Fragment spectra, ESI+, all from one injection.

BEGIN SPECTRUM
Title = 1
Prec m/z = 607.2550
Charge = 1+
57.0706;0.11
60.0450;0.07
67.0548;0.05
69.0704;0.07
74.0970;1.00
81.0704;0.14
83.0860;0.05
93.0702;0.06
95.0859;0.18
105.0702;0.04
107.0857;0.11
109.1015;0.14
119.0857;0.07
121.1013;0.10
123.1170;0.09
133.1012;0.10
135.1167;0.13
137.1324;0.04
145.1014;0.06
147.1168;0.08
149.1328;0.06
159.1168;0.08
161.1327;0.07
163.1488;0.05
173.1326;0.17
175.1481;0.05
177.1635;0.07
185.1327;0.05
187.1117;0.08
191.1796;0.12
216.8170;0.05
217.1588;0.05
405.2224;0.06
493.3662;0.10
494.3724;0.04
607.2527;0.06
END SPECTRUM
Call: Low-mass fragments fit 119.0857 C9H11+, 109.1015 C8H13+, 107.0857 C8H11+, 95.0859 C7H11+, 93.0702 C7H9+, 81.0704 C6H9+, 74.0970 C4H12N+, 69.0704 C5H9+. Ranked ion formulas (unconfirmed): C22H43N2O17+, score 0.16. RT = 636 s

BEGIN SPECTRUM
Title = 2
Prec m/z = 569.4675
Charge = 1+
57.0706;0.12 = C4H9+
74.0970;1.00 = C4H12N+
75.1004;0.05
81.0704;0.06 = C6H9+
89.0601;0.06
93.0702;0.04 = C7H9+
95.0859;0.07 = C7H11+
107.0857;0.05 = C8H11+
109.1013;0.06 = C8H13+
135.1169;0.12
173.1328;0.05
191.1794;0.05 = C14H23+
194.1542;0.07 = C12H20NO+
END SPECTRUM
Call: Best ion formula, uncertain: C36H61N2O3+. Confidence 0.58. RT = 641 s

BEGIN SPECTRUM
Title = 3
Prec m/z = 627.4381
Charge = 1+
57.0706;0.03 = C4H9+
60.0451;0.03
69.0705;0.03 = C5H9+
74.0970;0.16
81.0704;0.03 = C6H9+
83.0861;0.02 = C6H11+
93.0703;0.02 = C7H9+
95.0860;0.05 = C7H11+
107.0859;0.03 = C8H11+
109.1014;0.05 = C8H13+
119.0859;0.03 = C9H11+
121.1012;0.04
123.1170;0.03
131.0854;0.03
133.1010;0.05
135.1167;0.03
145.1014;0.03
147.1169;0.03
159.1165;0.02
173.1325;0.10
185.1333;0.03
187.1118;0.05 = C13H15O+
191.1796;0.03 = C14H23+
199.1483;0.06 = C15H19+
203.1415;0.02 = C12H20NaO+
211.1479;0.02 = C16H19+
213.1635;0.04 = C16H21+
227.1798;0.02 = C17H23+
253.1948;0.04 = C19H25+
255.2108;0.03 = C19H27+
260.1757;0.02
269.1909;0.02 = C19H25O+
269.2271;0.05 = C20H29+
314.2494;0.03
583.4506;0.04 = C39H60NaO2+ (CO2 lost)
627.4382;1.00 = C40H60NaO4+ (precursor)
END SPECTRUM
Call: Likely formula C40H60O4 ([M+Na]+, ion C40H60NaO4+). Class: Prenol lipids. Another ion of the same compound would help confirm this. Confidence 0.77. RT = 636 s

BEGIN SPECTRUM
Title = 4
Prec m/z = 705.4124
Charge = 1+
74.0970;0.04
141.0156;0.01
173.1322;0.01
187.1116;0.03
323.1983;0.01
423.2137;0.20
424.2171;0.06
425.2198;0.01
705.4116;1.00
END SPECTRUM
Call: Low-mass fragments fit 74.0970 C4H12N+. RT = 638 s

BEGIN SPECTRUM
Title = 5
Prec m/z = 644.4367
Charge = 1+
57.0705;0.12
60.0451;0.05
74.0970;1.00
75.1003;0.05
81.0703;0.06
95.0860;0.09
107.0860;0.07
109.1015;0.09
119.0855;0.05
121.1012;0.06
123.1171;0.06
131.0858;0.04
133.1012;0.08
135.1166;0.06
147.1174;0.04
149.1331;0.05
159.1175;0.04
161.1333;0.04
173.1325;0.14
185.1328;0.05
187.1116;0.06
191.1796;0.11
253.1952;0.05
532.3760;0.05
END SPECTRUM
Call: Low-mass fragments fit 119.0855 C9H11+, 109.1015 C8H13+, 107.0860 C8H11+, 95.0860 C7H11+, 81.0703 C6H9+, 74.0970 C4H12N+. RT = 637 s

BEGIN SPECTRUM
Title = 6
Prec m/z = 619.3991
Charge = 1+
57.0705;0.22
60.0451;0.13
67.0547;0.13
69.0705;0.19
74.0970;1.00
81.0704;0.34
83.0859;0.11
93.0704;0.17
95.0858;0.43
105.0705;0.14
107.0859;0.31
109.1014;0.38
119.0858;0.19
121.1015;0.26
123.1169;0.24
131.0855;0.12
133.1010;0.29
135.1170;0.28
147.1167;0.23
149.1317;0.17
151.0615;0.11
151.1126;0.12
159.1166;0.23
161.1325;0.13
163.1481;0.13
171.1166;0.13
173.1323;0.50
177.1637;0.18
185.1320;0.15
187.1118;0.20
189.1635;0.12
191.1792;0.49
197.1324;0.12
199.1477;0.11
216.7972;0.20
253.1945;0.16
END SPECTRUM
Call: Low-mass fragments fit 163.1481 C12H19+, 151.0615 C6H7N4O+, 119.0858 C9H11+, 109.1014 C8H13+, 107.0859 C8H11+, 95.0858 C7H11+, 93.0704 C7H9+, 83.0859 C6H11+, 81.0704 C6H9+, 74.0970 C4H12N+, 67.0547 C5H7+. RT = 636 s

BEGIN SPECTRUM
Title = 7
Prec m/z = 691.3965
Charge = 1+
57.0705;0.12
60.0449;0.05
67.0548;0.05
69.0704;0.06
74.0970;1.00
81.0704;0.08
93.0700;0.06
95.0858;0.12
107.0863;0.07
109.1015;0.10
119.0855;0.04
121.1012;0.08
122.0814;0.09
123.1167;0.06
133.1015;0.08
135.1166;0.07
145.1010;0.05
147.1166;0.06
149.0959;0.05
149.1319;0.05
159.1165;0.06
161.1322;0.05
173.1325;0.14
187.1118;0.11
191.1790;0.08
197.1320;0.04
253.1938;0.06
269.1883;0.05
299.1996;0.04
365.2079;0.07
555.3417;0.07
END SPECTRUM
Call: Low-mass fragments fit 122.0814 C4H12NO3+, 109.1015 C8H13+, 95.0858 C7H11+, 93.0700 C7H9+, 81.0704 C6H9+, 74.0970 C4H12N+, 69.0704 C5H9+. RT = 636 s

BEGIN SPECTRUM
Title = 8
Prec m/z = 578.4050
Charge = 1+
55.0549;0.11 = C4H7+
57.0705;0.19 = C4H9+
60.0450;0.55
67.0549;0.16 = C5H7+
69.0705;0.41 = C5H9+
74.0970;0.58
81.0704;0.57 = C6H9+
83.0860;0.13 = C6H11+
93.0702;0.17 = C7H9+
95.0496;0.10 = C6H7O+
95.0859;0.46 = C7H11+
97.1017;0.10 = C7H13+
105.0701;0.11 = C8H9+
107.0858;0.23 = C8H11+
109.0649;0.14 = C7H9O+
109.1014;0.52 = C8H13+
119.0857;0.22 = C9H11+
121.1012;0.26
123.1169;1.00
124.1204;0.10
131.0856;0.10
133.1012;0.25
135.1167;0.22
137.1325;0.11 = C10H17+
147.1169;0.16
149.1324;0.14
151.1117;0.83 = C10H15O+
152.1152;0.10
159.1168;0.18
161.1323;0.15
173.1324;0.24
175.1481;0.11 = C13H19+
215.1796;0.09 = C16H23+
375.2528;0.38 = C23H35O4+
376.2563;0.12
538.3879;0.12 = C31H54O7+•
END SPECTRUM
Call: Best ion formula, uncertain: C33H56NO7+. Confidence 0.86. RT = 633 s

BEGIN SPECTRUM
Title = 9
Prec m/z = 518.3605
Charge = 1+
57.0705;0.07 = C4H9+
69.0705;0.04 = C5H9+
74.0970;0.50 = C4H12N+
75.1003;0.03
81.0705;0.05 = C6H9+
93.0703;0.04 = C7H9+
95.0859;0.06 = C7H11+
105.0700;0.02 = C8H9+
107.0858;0.04 = C8H11+
109.1014;0.05 = C8H13+
119.0855;0.02 = C9H11+
121.1013;0.04
123.1169;0.02
133.1010;0.03
135.1170;0.05
147.1167;0.02
152.1431;0.06 = C10H18N+
159.1167;0.02
173.1320;0.04
177.0541;0.02 = C10H9O3+
216.1358;0.05 = C12H19NNaO+
303.3326;0.02
518.3605;1.00 = C32H49NNaO3+ (precursor)
END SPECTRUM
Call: Best ion formula, uncertain: C32H49NNaO3+. Another ion of the same compound would help confirm this. Confidence 0.68. RT = 640 s

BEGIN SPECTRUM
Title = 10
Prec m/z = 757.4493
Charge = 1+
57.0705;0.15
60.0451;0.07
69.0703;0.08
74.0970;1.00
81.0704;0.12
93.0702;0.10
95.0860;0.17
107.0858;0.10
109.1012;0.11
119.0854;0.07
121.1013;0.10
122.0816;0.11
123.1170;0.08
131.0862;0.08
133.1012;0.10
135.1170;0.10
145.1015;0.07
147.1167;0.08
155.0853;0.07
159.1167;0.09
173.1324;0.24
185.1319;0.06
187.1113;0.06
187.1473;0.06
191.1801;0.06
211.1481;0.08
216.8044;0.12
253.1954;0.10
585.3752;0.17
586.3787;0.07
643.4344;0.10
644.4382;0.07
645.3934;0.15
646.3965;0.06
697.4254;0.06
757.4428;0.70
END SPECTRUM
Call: Low-mass fragments fit 155.0853 C12H11+, 122.0816 C4H12NO3+, 119.0854 C9H11+, 109.1012 C8H13+, 107.0858 C8H11+, 95.0860 C7H11+, 93.0702 C7H9+, 81.0704 C6H9+, 74.0970 C4H12N+, 69.0703 C5H9+. RT = 631 s

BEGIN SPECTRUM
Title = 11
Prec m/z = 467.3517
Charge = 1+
55.0549;0.16 = C4H7+
57.0706;0.29 = C4H9+
60.0451;1.00
67.0549;0.16 = C5H7+
69.0705;0.37 = C5H9+
74.0970;0.56
81.0703;0.54 = C6H9+
83.0861;0.29 = C6H11+
89.0602;0.28
93.0702;0.33 = C7H9+
95.0860;0.87 = C7H11+
97.1016;0.20 = C7H13+
105.0701;0.17 = C8H9+
107.0859;0.47 = C8H11+
109.1015;0.87 = C8H13+
119.0857;0.30 = C9H11+
121.1013;0.43
123.1169;0.41
131.0857;0.17
133.1008;0.50
135.1169;0.62
137.1326;0.26 = C10H17+
145.1012;0.19
147.1168;0.28
149.1326;0.33
159.1170;0.23
161.1327;0.22
163.1479;0.26 = C12H19+
173.1325;0.47
175.1485;0.18 = C13H19+
177.1638;0.18 = C13H21+
187.1479;0.18 = C14H19+
191.1795;0.29 = C14H23+
216.9968;0.29
255.2091;0.20
467.3525;0.42 = C31H47O3+ (precursor)
END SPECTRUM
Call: Best ion formula, uncertain: C31H47O3+. Confidence 0.80. RT = 633 s

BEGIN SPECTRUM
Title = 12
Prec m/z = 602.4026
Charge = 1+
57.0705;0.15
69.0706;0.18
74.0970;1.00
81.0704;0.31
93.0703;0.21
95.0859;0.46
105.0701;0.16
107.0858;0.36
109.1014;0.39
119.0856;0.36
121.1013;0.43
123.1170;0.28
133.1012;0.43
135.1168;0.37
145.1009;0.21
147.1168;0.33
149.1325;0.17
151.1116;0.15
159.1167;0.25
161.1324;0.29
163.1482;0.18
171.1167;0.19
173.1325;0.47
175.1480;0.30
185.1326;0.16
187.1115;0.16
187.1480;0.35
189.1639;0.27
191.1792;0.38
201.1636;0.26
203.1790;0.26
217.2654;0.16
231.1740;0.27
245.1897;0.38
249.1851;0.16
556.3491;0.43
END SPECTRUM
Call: Low-mass fragments fit 163.1482 C12H19+, 151.1116 C10H15O+, 119.0856 C9H11+, 109.1014 C8H13+, 107.0858 C8H11+, 105.0701 C8H9+, 95.0859 C7H11+, 93.0703 C7H9+, 81.0704 C6H9+. RT = 634 s

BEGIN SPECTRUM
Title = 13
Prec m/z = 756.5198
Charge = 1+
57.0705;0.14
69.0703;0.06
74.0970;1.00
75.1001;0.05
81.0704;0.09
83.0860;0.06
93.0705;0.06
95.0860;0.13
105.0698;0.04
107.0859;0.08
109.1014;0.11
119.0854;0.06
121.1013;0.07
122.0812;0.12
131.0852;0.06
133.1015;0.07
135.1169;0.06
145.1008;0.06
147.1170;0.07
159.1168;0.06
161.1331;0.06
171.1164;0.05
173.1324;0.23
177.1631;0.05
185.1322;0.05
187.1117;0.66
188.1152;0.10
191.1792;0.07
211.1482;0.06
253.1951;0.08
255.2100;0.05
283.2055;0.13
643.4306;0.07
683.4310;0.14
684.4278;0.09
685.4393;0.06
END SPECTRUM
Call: Low-mass fragments fit 122.0812 C4H12NO3+, 119.0854 C9H11+, 109.1014 C8H13+, 107.0859 C8H11+, 95.0860 C7H11+, 83.0860 C6H11+, 81.0704 C6H9+, 69.0703 C5H9+. RT = 640 s

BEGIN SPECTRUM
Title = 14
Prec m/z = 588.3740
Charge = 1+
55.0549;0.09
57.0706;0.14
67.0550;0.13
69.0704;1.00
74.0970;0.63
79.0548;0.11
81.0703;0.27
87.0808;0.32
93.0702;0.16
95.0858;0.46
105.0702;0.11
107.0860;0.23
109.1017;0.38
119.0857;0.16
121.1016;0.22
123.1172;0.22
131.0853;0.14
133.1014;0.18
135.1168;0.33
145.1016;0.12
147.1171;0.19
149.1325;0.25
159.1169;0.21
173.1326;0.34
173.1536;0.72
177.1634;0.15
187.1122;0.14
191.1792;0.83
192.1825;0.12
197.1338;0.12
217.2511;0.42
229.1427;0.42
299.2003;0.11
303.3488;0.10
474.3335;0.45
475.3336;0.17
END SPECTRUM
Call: Low-mass fragments fit 173.1536 C10H21O2+, 119.0857 C9H11+, 109.1017 C8H13+, 107.0860 C8H11+, 105.0702 C8H9+, 95.0858 C7H11+, 93.0702 C7H9+, 87.0808 C5H11O+, 81.0703 C6H9+. RT = 637 s

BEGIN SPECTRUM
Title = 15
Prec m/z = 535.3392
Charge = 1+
57.0706;0.16 = C4H9+
67.0548;0.24 = C5H7+
69.0705;0.26 = C5H9+
74.0970;0.79
81.0704;0.44 = C6H9+
93.0703;0.42 = C7H9+
95.0859;0.78 = C7H11+
105.0701;0.35 = C8H9+
107.0858;0.65 = C8H11+
109.1014;1.00 = C8H13+
119.0856;0.72 = C9H11+
121.1013;0.60
123.1169;0.30
131.0856;0.19
133.1011;0.87
135.1168;0.84
145.1012;0.32
147.1167;0.51
149.1324;0.24
157.1010;0.18
159.1168;0.37
161.1324;0.38
171.1167;0.25
173.1324;0.31
175.1480;0.59 = C13H19+
185.1325;0.22
187.1479;0.23 = C14H19+
189.1637;0.21 = C14H21+
201.1636;0.44 = C15H21+
203.1440;0.18 = C14H19O+
203.1790;0.36 = C15H23+
213.1640;0.23 = C16H21+
227.1793;0.23 = C17H23+
231.1742;0.28 = C16H23O+
295.2416;0.34 = C22H31+
403.3352;0.19 = C30H43+
END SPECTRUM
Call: Best ion formula, uncertain: C32H48NaO5+. Another ion of the same compound would help confirm this. Confidence 0.76. RT = 632 s

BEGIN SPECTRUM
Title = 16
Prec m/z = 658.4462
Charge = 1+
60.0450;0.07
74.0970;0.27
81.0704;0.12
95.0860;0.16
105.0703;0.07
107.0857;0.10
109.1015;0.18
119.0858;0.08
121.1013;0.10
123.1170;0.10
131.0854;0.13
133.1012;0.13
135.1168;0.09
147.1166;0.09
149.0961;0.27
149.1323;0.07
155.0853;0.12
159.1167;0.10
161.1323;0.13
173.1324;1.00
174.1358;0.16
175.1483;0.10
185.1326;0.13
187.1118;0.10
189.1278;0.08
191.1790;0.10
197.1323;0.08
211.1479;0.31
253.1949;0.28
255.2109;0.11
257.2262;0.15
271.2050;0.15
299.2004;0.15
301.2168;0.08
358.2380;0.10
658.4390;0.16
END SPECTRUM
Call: Ranked ion formulas (unconfirmed): C42H60NO5+, score 0.62. Assuming C42H60NO5+: peaks explained: 358.2380 C22H32NO3+, 301.2168 C20H29O2+, 299.2004 C20H27O2+, 271.2050 C19H27O+, 257.2262 C19H29+, 255.2109 C19H27+, 253.1949 C19H25+, 211.1479 C16H19+, 197.1323 C15H17+, 191.1790 C14H23+, 189.1278 C13H17O+, 187.1118 C13H15O+, 175.1483 C13H19+, 155.0853 C12H11+, 149.0961 C10H13O+, 119.0858 C9H11+, 109.1015 C8H13+, 107.0857 C8H11+, 105.0703 C8H9+, 95.0860 C7H11+, 81.0704 C6H9+, 74.0970 C4H12N+, 60.0450 C2H6NO+. RT = 641 s

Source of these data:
Source given for the study: environmental samples
MS platform: Q Exactive HF
Preparation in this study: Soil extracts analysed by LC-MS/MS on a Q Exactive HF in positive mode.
Setting: forest
Material: forest soil
Method: positive mode LC-MS/MS, Q Exactive HF
Study: Tuebingen Forest Soil Meta-Metabolome
MassIVE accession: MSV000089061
